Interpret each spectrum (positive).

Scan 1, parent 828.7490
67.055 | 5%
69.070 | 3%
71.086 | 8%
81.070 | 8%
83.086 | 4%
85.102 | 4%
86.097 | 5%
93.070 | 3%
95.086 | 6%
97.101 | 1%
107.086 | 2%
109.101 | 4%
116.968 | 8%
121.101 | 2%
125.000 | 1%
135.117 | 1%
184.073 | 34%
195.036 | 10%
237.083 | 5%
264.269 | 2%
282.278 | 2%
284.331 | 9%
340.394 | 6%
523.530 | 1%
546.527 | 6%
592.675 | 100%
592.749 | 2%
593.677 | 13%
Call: Fragments with one fitting formula: 95.086 C7H11+, 86.097 C5H12N+, 81.070 C6H9+, 71.086 C5H11+, 67.055 C5H7+. No formula scored well. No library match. Observed at 17.6 min.

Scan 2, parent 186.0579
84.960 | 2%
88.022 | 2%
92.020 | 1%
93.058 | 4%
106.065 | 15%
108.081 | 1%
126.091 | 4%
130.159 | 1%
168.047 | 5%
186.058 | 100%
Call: Tentative composition C8H12NO2S+. Observed at 17.7 min.
Fragment ions: 88.022 C3H6NS+ loss of C5H6O2; 93.058 C6H7N+•; 106.065 C7H8N+ loss of CH4O2S; 108.081 C7H10N+ loss of CH2O2S; 126.091 C7H12NO+ loss of COS; 186.058 C8H12NO2S+ (precursor)

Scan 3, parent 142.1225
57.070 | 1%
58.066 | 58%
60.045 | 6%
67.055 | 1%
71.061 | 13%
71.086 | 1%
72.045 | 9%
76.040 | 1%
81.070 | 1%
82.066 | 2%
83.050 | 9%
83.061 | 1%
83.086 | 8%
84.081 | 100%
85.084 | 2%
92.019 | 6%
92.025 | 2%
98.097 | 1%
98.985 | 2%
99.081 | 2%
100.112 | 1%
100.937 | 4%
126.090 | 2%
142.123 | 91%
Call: Ion C8H16NO+, likely [M+H]+ of C8H15NO; structure open. Observed at 17.7 min.
Fragment ions: 58.066 C3H8N+ loss of C5H8O; 60.045 C2H6NO+ loss of C6H10; 72.045 C3H6NO+ loss of C5H10; 83.050 C5H7O+ loss of C3H9N; 83.086 C6H11+ loss of C2H5NO; 84.081 C5H10N+ loss of C3H6O; 142.123 C8H16NO+ (precursor)

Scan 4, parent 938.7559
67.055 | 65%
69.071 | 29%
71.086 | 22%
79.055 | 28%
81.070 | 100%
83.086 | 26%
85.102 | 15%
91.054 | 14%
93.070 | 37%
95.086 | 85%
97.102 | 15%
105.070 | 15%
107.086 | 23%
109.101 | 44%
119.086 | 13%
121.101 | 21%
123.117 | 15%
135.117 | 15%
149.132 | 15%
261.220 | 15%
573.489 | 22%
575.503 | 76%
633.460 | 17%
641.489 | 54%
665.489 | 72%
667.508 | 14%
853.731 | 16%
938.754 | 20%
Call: Fragments with one fitting formula: 149.132 C11H17+, 123.117 C9H15+, 121.101 C9H13+, 119.086 C9H11+, 109.101 C8H13+, 107.086 C8H11+, 105.070 C8H9+, 97.102 C7H13+, 95.086 C7H11+, 93.070 C7H9+, 91.054 C7H7+, 85.102 C6H13+, 83.086 C6H11+, 81.070 C6H9+, 79.055 C6H7+, 71.086 C5H11+, 69.071 C5H9+, 67.055 C5H7+. No formula scored well. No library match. Observed at 17.6 min.

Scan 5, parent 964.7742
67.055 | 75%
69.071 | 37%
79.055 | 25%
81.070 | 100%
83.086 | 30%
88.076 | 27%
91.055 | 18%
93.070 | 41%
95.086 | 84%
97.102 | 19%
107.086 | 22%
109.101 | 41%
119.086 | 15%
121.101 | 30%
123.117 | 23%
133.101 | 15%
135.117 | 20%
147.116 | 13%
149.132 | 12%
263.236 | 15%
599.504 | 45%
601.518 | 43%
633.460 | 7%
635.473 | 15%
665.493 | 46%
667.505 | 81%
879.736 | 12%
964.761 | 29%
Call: Fragments with one fitting formula: 149.132 C11H17+, 133.101 C10H13+, 121.101 C9H13+, 119.086 C9H11+, 109.101 C8H13+, 107.086 C8H11+, 97.102 C7H13+, 95.086 C7H11+, 93.070 C7H9+, 91.055 C7H7+, 88.076 C4H10NO+, 83.086 C6H11+, 81.070 C6H9+, 79.055 C6H7+, 67.055 C5H7+. No formula scored well. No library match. Observed at 17.6 min.

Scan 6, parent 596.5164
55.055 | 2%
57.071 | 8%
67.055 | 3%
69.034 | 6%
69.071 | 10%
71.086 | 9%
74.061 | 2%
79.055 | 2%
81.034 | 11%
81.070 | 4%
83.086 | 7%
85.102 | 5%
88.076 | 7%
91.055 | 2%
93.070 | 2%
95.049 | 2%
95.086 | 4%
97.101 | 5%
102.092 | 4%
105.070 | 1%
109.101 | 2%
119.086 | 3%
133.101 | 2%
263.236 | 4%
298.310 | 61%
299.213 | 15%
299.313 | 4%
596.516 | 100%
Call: Fragments with one fitting formula: 102.092 C5H12NO+, 97.101 C7H13+, 95.086 C7H11+, 88.076 C4H10NO+, 85.102 C6H13+, 83.086 C6H11+, 81.070 C6H9+, 81.034 C5H5O+, 71.086 C5H11+, 69.071 C5H9+, 69.034 C4H5O+, 67.055 C5H7+. No formula scored well. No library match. Observed at 17.6 min.

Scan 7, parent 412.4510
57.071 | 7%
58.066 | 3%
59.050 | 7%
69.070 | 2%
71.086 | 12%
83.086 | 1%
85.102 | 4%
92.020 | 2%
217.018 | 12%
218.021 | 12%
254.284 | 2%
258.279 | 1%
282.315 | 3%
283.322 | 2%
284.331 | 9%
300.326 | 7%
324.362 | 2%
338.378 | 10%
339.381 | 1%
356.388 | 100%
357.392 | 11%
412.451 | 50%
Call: The ion is C27H58NO+. Observed at 17.6 min.

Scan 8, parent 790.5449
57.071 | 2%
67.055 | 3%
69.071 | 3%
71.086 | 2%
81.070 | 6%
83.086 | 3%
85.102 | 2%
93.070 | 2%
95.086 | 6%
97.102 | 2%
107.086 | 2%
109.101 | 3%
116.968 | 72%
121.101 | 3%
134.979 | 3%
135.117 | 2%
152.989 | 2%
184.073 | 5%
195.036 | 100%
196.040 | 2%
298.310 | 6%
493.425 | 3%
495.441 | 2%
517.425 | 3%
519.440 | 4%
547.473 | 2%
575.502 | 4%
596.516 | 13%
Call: Fragments with one fitting formula: 95.086 C7H11+, 81.070 C6H9+. No formula scored well. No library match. Observed at 17.6 min.

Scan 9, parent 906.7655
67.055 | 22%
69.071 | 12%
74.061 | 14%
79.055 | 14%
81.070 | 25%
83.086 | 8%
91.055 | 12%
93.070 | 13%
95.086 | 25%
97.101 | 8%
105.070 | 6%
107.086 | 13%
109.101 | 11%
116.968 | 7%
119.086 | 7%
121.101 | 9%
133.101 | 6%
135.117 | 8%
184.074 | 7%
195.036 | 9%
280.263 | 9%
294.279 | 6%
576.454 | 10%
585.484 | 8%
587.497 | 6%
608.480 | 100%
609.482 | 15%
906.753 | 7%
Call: Fragments with one fitting formula: 135.117 C10H15+, 133.101 C10H13+, 121.101 C9H13+, 119.086 C9H11+, 109.101 C8H13+, 107.086 C8H11+, 105.070 C8H9+, 97.101 C7H13+, 95.086 C7H11+, 93.070 C7H9+, 91.055 C7H7+, 83.086 C6H11+, 81.070 C6H9+, 79.055 C6H7+, 74.061 C3H8NO+, 69.071 C5H9+, 67.055 C5H7+. No formula scored well. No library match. Observed at 17.7 min.

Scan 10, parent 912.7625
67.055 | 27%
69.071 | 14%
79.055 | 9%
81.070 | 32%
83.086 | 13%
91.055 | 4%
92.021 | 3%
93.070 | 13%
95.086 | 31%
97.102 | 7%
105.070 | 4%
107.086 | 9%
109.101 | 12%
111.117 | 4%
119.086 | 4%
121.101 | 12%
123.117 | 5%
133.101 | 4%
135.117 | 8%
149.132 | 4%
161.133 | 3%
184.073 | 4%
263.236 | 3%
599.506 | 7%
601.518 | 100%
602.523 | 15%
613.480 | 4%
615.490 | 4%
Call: The ion is C57H102NO7+. Likely class: Glycerolipids. Observed at 17.6 min.
Fragment ions: 67.055 C5H7+; 69.071 C5H9+; 79.055 C6H7+; 81.070 C6H9+; 83.086 C6H11+; 93.070 C7H9+; 95.086 C7H11+; 97.102 C7H13+; 107.086 C8H11+; 109.101 C8H13+; 121.101 C9H13+; 123.117 C9H15+; 135.117 C10H15+; 599.506 C39H67O4+

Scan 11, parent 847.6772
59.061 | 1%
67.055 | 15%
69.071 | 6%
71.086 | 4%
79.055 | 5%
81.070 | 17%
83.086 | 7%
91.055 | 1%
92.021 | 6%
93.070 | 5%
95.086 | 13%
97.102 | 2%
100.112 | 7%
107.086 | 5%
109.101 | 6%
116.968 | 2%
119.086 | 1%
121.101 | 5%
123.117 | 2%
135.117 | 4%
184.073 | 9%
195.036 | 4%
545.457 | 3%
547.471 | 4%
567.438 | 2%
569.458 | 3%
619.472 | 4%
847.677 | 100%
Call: Fragments with one fitting formula: 135.117 C10H15+, 123.117 C9H15+, 121.101 C9H13+, 119.086 C9H11+, 109.101 C8H13+, 107.086 C8H11+, 100.112 C6H14N+, 97.102 C7H13+, 95.086 C7H11+, 93.070 C7H9+, 91.055 C7H7+, 83.086 C6H11+, 81.070 C6H9+, 79.055 C6H7+, 71.086 C5H11+, 69.071 C5H9+, 67.055 C5H7+. No formula scored well. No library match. Observed at 17.6 min.

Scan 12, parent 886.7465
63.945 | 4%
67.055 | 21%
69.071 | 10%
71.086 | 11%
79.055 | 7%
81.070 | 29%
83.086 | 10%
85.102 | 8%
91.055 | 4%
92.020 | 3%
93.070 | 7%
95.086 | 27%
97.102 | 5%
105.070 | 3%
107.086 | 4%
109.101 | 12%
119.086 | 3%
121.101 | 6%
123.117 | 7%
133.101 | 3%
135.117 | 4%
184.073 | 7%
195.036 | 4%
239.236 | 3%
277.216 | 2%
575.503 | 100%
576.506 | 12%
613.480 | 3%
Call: The ion is C55H100NO7+. Likely class: Glycerolipids. Observed at 17.7 min.
Fragment ions: 67.055 C5H7+; 69.071 C5H9+; 71.086 C5H11+; 79.055 C6H7+; 81.070 C6H9+; 83.086 C6H11+; 85.102 C6H13+; 91.055 C7H7+; 93.070 C7H9+; 95.086 C7H11+; 97.102 C7H13+; 107.086 C8H11+; 109.101 C8H13+; 121.101 C9H13+; 123.117 C9H15+

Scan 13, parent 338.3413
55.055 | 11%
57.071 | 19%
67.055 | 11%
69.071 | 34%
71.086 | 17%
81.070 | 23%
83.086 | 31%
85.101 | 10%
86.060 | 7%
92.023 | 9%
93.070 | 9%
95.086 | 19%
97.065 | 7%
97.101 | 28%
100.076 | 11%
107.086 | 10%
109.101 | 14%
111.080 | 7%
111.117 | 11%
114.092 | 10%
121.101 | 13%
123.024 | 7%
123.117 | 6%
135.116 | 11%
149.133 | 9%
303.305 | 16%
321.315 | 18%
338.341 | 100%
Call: A weak lead: FA 22:1 amide, C22H43NO, [M+H]+. Observed at 17.7 min.
Fragment ions: 55.055 C4H7+; 57.071 C4H9+; 67.055 C5H7+; 69.071 C5H9+; 71.086 C5H11+; 81.070 C6H9+; 83.086 C6H11+; 85.101 C6H13+; 86.060 C4H8NO+; 93.070 C7H9+; 95.086 C7H11+; 97.065 C6H9O+; 97.101 C7H13+; 100.076 C5H10NO+; 107.086 C8H11+; 109.101 C8H13+; 111.080 C7H11O+; 111.117 C8H15+; 114.092 C6H12NO+; 121.101 C9H13+; 123.117 C9H15+; 149.133 C11H17+; 303.305 C22H39+ loss of H2O + NH3; 338.341 C22H44NO+ (precursor)

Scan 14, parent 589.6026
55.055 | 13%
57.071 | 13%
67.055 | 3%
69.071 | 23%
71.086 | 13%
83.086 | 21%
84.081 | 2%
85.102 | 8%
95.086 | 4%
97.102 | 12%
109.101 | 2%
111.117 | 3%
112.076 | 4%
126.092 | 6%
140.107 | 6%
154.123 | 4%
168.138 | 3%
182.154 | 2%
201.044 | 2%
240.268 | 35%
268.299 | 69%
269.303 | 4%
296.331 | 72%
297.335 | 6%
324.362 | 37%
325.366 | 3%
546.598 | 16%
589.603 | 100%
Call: Neutral losses: HNCO to 546.598. Fragments with one fitting formula: 154.123 C9H16NO+, 140.107 C8H14NO+, 126.092 C7H12NO+, 112.076 C6H10NO+, 97.102 C7H13+, 95.086 C7H11+, 85.102 C6H13+, 83.086 C6H11+, 71.086 C5H11+, 69.071 C5H9+. No formula scored well. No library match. Observed at 17.7 min.

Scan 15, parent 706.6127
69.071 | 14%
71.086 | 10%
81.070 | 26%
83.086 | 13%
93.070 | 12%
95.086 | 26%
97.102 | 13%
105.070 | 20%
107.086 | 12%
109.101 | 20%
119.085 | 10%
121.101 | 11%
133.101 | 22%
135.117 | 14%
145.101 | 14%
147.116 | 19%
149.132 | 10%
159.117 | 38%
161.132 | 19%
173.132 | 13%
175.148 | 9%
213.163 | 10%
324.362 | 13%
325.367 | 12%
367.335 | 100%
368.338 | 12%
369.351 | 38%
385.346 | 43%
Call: The ion is C47H80NO3+. Likely class: Steroids and steroid derivatives. Observed at 17.6 min.
Fragment ions: 69.071 C5H9+; 71.086 C5H11+; 81.070 C6H9+; 83.086 C6H11+; 93.070 C7H9+; 95.086 C7H11+; 97.102 C7H13+; 105.070 C8H9+; 107.086 C8H11+; 109.101 C8H13+; 119.085 C9H11+; 121.101 C9H13+; 133.101 C10H13+; 135.117 C10H15+; 145.101 C11H13+; 147.116 C11H15+; 149.132 C11H17+; 159.117 C12H15+; 161.132 C12H17+; 173.132 C13H17+; 175.148 C13H19+; 213.163 C16H21+; 324.362 C22H46N+

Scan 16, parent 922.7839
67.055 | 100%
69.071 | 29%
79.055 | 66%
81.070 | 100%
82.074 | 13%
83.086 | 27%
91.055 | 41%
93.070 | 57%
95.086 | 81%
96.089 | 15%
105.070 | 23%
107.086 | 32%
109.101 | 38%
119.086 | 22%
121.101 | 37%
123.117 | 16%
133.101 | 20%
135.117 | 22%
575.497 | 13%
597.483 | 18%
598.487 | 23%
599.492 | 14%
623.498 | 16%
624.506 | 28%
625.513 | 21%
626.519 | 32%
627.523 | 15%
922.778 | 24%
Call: Ion C59H104NO6+, likely [M+NH4]+ of C59H100O6; structure open. Observed at 17.7 min.
Fragment ions: 67.055 C5H7+; 69.071 C5H9+; 79.055 C6H7+; 81.070 C6H9+; 83.086 C6H11+; 91.055 C7H7+; 93.070 C7H9+; 95.086 C7H11+; 105.070 C8H9+; 107.086 C8H11+; 109.101 C8H13+; 119.086 C9H11+; 121.101 C9H13+; 123.117 C9H15+; 133.101 C10H13+; 135.117 C10H15+; 599.492 C38H65NO4+•; 922.778 C59H104NO6+ (precursor)

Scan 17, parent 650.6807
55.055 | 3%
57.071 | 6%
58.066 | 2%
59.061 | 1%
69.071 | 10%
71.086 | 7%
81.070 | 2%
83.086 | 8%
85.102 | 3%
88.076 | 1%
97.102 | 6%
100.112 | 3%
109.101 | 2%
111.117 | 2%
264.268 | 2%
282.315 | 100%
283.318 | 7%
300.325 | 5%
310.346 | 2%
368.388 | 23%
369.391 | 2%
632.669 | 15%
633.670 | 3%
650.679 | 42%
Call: Tentative composition C43H88NO2+. Observed at 17.6 min.

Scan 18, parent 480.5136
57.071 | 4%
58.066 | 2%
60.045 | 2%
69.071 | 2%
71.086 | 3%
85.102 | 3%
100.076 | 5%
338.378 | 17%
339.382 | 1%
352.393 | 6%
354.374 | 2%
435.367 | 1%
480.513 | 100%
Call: The ion is C32H66NO+. Observed at 17.7 min.

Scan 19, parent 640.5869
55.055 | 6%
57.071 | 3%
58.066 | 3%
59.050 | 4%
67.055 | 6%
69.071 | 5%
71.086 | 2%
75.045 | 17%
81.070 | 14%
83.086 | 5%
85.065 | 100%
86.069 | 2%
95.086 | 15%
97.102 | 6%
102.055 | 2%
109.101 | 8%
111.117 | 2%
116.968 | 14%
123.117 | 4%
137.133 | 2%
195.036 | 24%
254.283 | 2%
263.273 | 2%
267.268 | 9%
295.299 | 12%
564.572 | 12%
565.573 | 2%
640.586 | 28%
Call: Tentative composition C39H78NO5+. Observed at 17.6 min.
Fragment ions: 55.055 C4H7+; 67.055 C5H7+; 69.071 C5H9+; 75.045 C3H7O2+; 81.070 C6H9+; 83.086 C6H11+; 85.065 C5H9O+; 95.086 C7H11+; 97.102 C7H13+; 109.101 C8H13+; 123.117 C9H15+; 564.572 C37H74NO2+ loss of C2H4O3; 640.586 C39H78NO5+ (precursor)

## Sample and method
Organism or sample type: Homo sapiens
Acquired on: Q-Exactive MS
Study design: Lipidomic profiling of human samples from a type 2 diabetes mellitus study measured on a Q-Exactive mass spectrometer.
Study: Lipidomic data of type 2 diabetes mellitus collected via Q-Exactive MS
Keywords: metabolomics
